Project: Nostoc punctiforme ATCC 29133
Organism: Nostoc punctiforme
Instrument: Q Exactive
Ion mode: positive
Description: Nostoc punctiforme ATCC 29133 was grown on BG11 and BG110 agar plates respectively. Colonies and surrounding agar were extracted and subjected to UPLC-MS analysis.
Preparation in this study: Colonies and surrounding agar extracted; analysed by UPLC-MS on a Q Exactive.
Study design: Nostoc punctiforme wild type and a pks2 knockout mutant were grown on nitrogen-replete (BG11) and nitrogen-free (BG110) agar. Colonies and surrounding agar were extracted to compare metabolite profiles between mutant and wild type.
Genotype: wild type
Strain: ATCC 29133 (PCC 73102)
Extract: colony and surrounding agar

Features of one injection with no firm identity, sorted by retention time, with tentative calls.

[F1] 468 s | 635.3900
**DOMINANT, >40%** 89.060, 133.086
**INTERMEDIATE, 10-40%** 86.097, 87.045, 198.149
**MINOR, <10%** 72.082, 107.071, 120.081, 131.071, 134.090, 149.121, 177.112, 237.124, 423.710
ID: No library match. Formula: undetermined. Small ions: 89.060 C4H9O2+, 87.045 C4H7O2+, 86.097 C5H12N+, 72.082 C4H10N+. Commonly read as 89.060 (polyethylene glycol unit), though other structures fit.

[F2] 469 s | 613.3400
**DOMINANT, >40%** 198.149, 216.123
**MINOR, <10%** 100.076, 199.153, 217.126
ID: Composition C26H54NaO14+; not identified further. Another ion of the same compound would help confirm this. Much of the strong signal is not assigned to this ion.

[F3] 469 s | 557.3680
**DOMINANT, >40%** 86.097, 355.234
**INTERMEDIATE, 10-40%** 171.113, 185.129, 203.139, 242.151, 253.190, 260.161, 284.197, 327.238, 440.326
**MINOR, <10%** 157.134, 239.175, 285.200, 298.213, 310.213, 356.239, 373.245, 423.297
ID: Likely formula C26H48N6O7 ([M+H]+, ion C26H49N6O7+).
Assigned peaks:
86.097: C5H12N+
157.134: C8H17N2O+
171.113: C8H15N2O2+
185.129: C9H17N2O2+
242.151: C11H20N3O3+
253.190: C12H23N5O+•
260.161: C11H22N3O4+
310.213: C16H28N3O3+
355.234: C17H31N4O4+
373.245: C17H33N4O5+
423.297: C22H39N4O4+
440.326: C22H42N5O4+

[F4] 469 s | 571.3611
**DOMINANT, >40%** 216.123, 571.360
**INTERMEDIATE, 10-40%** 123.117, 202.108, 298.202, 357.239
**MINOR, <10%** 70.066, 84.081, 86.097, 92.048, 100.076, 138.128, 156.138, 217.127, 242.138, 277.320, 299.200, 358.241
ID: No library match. Formula: undetermined. Small ions: 138.128 C9H16N+, 123.117 C9H15+, 100.076 C5H10NO+, 86.097 C5H12N+.

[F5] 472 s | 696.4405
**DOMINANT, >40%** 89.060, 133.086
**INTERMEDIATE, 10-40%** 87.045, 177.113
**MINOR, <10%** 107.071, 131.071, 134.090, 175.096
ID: Likely HO-PEG15-OH, OCCOCCOCCOCCOCCOCCOCCOCCOCCOCCOCCOCCOCCOCCOCCO (C30H62O16, [M+NH4]+). Class: Organooxygen compounds.
Assigned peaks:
87.045: C4H7O2+
89.060: C4H9O2+
107.071: C4H11O3+
131.071: C6H11O3+
133.086: C6H13O3+
177.113: C8H17O4+
Structure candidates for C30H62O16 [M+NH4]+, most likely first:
HO-PEG15-OH, OCCOCCOCCOCCOCCOCCOCCOCCOCCOCCOCCOCCOCCOCCOCCO, p=89%
something else, p=11%

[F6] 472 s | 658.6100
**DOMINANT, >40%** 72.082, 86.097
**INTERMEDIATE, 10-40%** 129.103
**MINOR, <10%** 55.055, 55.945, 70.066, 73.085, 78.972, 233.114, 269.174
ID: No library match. Formula: undetermined. Small ions: 86.097 C5H12N+, 72.082 C4H10N+, 70.066 C4H8N+, 55.055 C4H7+. Commonly read as 86.097 (leucine or isoleucine immonium), though other structures fit.

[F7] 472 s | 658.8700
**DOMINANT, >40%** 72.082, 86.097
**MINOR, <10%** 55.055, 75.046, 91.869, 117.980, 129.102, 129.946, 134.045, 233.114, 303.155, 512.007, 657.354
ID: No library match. Formula: undetermined. Small ions: 86.097 C5H12N+, 72.082 C4H10N+, 55.055 C4H7+. Commonly read as 86.097 (leucine or isoleucine immonium), though other structures fit.

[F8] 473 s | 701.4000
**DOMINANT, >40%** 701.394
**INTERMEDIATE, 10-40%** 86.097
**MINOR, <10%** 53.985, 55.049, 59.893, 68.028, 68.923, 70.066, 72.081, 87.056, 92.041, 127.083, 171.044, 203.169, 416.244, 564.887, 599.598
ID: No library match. Formula: undetermined. Small ions: 87.056 C3H7N2O+, 86.097 C5H12N+, 72.081 C4H10N+, 70.066 C4H8N+. Commonly read as 86.097 (leucine or isoleucine immonium), 70.066 (proline immonium), though other structures fit.

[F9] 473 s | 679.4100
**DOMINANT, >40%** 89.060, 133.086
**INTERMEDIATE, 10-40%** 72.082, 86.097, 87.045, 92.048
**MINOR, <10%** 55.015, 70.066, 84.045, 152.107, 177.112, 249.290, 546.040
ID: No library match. Formula: undetermined. Small ions: 89.060 C4H9O2+, 87.045 C4H7O2+, 86.097 C5H12N+, 84.045 C4H6NO+, 72.082 C4H10N+, 70.066 C4H8N+. Commonly read as 89.060 (polyethylene glycol unit), 86.097 (leucine or isoleucine immonium), though other structures fit.

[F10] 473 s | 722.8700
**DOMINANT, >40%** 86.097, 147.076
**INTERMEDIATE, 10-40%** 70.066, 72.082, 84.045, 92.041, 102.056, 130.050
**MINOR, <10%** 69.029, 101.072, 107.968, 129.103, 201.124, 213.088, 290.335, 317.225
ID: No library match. Formula: undetermined. Small ions: 147.076 C5H11N2O3+, 130.050 C5H8NO3+, 129.103 C6H13N2O+, 102.056 C4H8NO2+, 101.072 C4H9N2O+, 86.097 C5H12N+, 84.045 C4H6NO+, 72.082 C4H10N+, 70.066 C4H8N+. Commonly read as 86.097 (leucine or isoleucine immonium), though other structures fit.

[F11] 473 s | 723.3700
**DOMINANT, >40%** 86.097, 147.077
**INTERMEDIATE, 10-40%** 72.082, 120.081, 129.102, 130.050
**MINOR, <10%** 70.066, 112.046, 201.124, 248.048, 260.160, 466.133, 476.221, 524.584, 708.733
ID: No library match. Formula: undetermined. Small ions: 147.077 C5H11N2O3+, 130.050 C5H8NO3+, 120.081 C8H10N+, 86.097 C5H12N+, 72.082 C4H10N+, 70.066 C4H8N+. Commonly read as 86.097 (leucine or isoleucine immonium), though other structures fit.

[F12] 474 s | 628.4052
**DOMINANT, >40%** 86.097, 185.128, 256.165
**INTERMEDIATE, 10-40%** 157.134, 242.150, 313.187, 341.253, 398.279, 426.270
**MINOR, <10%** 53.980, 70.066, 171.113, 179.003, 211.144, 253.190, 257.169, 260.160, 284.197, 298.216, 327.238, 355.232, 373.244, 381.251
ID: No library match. Formula: undetermined. Small ions: 86.097 C5H12N+, 70.066 C4H8N+. Commonly read as 86.097 (leucine or isoleucine immonium), though other structures fit.

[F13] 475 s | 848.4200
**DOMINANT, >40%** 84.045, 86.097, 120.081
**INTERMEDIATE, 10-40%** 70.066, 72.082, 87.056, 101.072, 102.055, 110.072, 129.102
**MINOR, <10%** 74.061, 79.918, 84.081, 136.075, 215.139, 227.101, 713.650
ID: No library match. Formula: undetermined. Small ions: 120.081 C8H10N+, 102.055 C4H8NO2+, 101.072 C4H9N2O+, 87.056 C3H7N2O+, 86.097 C5H12N+, 84.081 C5H10N+, 84.045 C4H6NO+, 74.061 C3H8NO+, 72.082 C4H10N+, 70.066 C4H8N+. Commonly read as 120.081 (phenylalanine immonium), 86.097 (leucine or isoleucine immonium), 84.045 (glutamate or glutamine fragment), though other structures fit.

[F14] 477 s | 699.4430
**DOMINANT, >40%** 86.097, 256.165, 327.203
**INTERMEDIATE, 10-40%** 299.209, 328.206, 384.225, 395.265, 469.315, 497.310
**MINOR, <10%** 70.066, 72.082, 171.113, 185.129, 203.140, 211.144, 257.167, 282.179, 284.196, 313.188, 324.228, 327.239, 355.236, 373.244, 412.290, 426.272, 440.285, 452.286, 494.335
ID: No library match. Formula: undetermined. Small ions: 86.097 C5H12N+, 72.082 C4H10N+, 70.066 C4H8N+. Commonly read as 86.097 (leucine or isoleucine immonium), though other structures fit.

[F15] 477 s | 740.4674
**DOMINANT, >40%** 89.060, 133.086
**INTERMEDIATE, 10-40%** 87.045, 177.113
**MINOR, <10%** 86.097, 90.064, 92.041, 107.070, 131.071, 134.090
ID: Likely HO-PEG16-OH, OCCOCCOCCOCCOCCOCCOCCOCCOCCOCCOCCOCCOCCOCCOCCOCCO (C32H66O17, [M+NH4]+). Class: Organooxygen compounds.
Assigned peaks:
87.045: C4H7O2+
89.060: C4H9O2+
131.071: C6H11O3+
133.086: C6H13O3+
177.113: C8H17O4+
Structure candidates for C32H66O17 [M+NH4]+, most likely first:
HO-PEG16-OH, OCCOCCOCCOCCOCCOCCOCCOCCOCCOCCOCCOCCOCCOCCOCCOCCO, p=84%
something else, p=16%

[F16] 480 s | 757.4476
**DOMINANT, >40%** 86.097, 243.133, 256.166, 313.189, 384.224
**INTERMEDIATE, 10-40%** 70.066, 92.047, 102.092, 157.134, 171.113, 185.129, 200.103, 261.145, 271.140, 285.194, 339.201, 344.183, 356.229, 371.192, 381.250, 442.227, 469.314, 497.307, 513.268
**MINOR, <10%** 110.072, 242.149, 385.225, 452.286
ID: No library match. Formula: undetermined. Small ions: 102.092 C5H12NO+, 86.097 C5H12N+, 70.066 C4H8N+. Commonly read as 86.097 (leucine or isoleucine immonium), 70.066 (proline immonium), though other structures fit.

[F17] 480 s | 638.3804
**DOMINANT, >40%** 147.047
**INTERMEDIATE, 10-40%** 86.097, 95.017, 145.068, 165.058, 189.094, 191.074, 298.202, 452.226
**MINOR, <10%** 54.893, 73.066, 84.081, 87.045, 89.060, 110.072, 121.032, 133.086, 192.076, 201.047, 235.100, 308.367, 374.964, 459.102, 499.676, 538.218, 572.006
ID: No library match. Formula: undetermined. Small ions: 89.060 C4H9O2+, 86.097 C5H12N+.

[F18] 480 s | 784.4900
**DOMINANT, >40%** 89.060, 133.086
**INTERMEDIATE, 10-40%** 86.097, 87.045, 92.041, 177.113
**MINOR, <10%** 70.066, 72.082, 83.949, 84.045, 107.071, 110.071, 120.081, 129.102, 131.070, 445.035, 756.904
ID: Likely HO-PEG17-OH, OCCOCCOCCOCCOCCOCCOCCOCCOCCOCCOCCOCCOCCOCCOCCOCCOCCO (C34H70O18, [M+NH4]+).
Assigned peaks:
87.045: C4H7O2+
89.060: C4H9O2+
131.070: C6H11O3+
133.086: C6H13O3+
177.113: C8H17O4+
Structure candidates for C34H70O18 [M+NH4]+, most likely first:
HO-PEG17-OH, OCCOCCOCCOCCOCCOCCOCCOCCOCCOCCOCCOCCOCCOCCOCCOCCOCCO, p=84%
something else, p=16%

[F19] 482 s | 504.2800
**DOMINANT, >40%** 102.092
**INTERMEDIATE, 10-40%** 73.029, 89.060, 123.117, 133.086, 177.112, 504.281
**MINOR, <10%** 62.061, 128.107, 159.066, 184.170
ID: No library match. Formula candidates: C24H42NO10+ 0.73. Assuming C24H42NO10+: fragments: 184.170 C11H22NO+, 177.112 C8H17O4+, 133.086 C6H13O3+, 123.117 C9H15+, 89.060 C4H9O2+, 73.029 C3H5O2+.
